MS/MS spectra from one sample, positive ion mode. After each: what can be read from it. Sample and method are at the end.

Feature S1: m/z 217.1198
    70.105=37.1
    134.070=47.6 <C7H8N3+ (C3H5N3 lost)>
    135.067=55.2 <C6H7N4+ (C4H6N2 lost)>
    136.074=46.7 <C6H8N4+•>
    175.098=93.0 <C9H11N4+ (CH2N2 lost)>
    176.093=100.0 <C8H10N5+ (C2H3N lost)>
    177.101=46.3 <C8H11N5+•>
    217.121=91.1 <C10H13N6+ (precursor)>
Assignment: Best ion formula, uncertain: C10H13N6+. Estimated probability 0.78. Retention 441 s.

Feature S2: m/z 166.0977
    83.025=10.0 <C3H3N2O+ (C5H9N lost)>
    83.061=10.5 <C4H7N2+ (C4H5NO lost)>
    107.061=12.5 <C6H7N2+ (C2H5NO lost)>
    111.092=9.0 <C6H11N2+ (C2HNO lost)>
    123.092=13.5 <C7H11N2+ (HNCO lost)>
    124.075=14.3
    124.087=100.0 <C6H10N3+ (C2H2O lost)>
    125.082=99.4
    149.082=17.3
    166.097=33.2 <C8H12N3O+ (precursor)>
Assignment: C8H12N3O+; most likely C8H11N3O as [M+H]+. No structure assigned. Estimated probability 0.85. Retention 443 s.
Ranked candidates for C8H11N3O [M+H]+: 0.09 N-(2,5-dimethylpyrimidin-4-yl)acetamide, CC(=O)Nc1nc(C)ncc1C (in silico); 0.04 CC(=O)Nc1cnc(C)nc1C (in silico); 0.04 CC(=O)Nc1nc(C)cnc1C (in silico); 0.83 something else

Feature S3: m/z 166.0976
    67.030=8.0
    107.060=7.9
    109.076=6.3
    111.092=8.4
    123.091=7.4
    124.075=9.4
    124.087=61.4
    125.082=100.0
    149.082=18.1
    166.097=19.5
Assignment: C8H12N3O+; most likely C8H11N3O as [M+H]+. No structure assigned. Retention 448 s.

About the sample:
Acquired on: LTQ Orbitrap
Preparation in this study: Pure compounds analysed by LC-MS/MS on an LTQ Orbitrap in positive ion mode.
This injection: material: pure plant-isolated natural compound; method: LTQ Orbitrap, positive mode; run type: standard
Project: MSMS-Chooser-[PF078-Stds-01]
